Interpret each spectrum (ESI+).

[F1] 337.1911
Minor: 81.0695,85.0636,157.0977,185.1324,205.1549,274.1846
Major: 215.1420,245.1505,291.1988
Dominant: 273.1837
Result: Best ion formula, uncertain: C21H25N2O2+. Eluted at 8.0 min.

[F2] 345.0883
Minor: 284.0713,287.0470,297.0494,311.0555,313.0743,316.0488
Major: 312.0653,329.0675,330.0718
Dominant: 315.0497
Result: Likely metal adduct ion. Eluted at 8.3 min.

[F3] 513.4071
Trace: 147.1220,204.1769,311.1521
Minor: 95.0843 [C7H11+],105.0692 [C8H9+],149.0959 [C10H13O+]
Major: 203.1802 [C15H23+],222.1917,239.2003 [C15H27O2+]
Dominant: 221.1893 [C15H25O+]
Result: Best ion formula, uncertain: C30H57O6+. Eluted at 7.9 min.

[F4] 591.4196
Minor: 85.0253,201.1582,253.1745,303.2282 [C20H31O2+],317.1679,355.1919,412.3650,412.4254,429.3696 [C29H49O2+]
Dominant: 411.3636 [C29H47O+]
Result: [M+H]+ of C35H58O7; a weak lead is CCC(CCC(C)C1CCC2C3C(=O)C=C4CC(OC5OC(CO)C(O)C(O)C5O)CCC4(C)C3CCC12C)C(C)C or something close to it. Likely class: Steroids and steroid derivatives. Eluted at 20.3 min.
Structure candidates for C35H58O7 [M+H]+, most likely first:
- CCC(CCC(C)C1CCC2C3C(=O)C=C4CC(OC5OC(CO)C(O)C(O)C5O)CCC4(C)C3CCC12C)C(C)C (57%)
- something else (43%)

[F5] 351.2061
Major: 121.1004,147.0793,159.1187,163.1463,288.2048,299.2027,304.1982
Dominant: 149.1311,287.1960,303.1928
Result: Best ion formula, uncertain: C22H27N2O2+. A better scan would help confirm this. Some main peaks are unassigned, so the spectrum may be mixed. Eluted at 11.4 min.

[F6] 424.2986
Minor: 147.1096,159.1151 [C12H15+],161.1335 [C12H17+],201.1626 [C15H21+],213.1585 [C11H21N2O2+],261.1794,270.2273,271.2274
Major: 133.1007
Dominant: 269.2246
Result: Likely formula C26H37N3O2 ([M+H]+, ion C26H38N3O2+). Eluted at 18.6 min.
Structure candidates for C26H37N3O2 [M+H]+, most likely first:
- CC(C=CC1=C(C)CCCC1(C)C)=CC=CC(C)=CCNC(Cc1cnc[nH]1)C(=O)O (15%)
- something else (85%)

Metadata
Organism: Eremophila simulans
MS platform: micrOTOF-Q II
Study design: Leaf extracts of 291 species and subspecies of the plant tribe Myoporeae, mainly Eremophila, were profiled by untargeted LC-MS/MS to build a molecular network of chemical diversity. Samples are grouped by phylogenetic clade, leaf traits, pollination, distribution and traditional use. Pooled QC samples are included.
Phylogenetic clade: h12
Setting: eremean
Material: leaf extract
Data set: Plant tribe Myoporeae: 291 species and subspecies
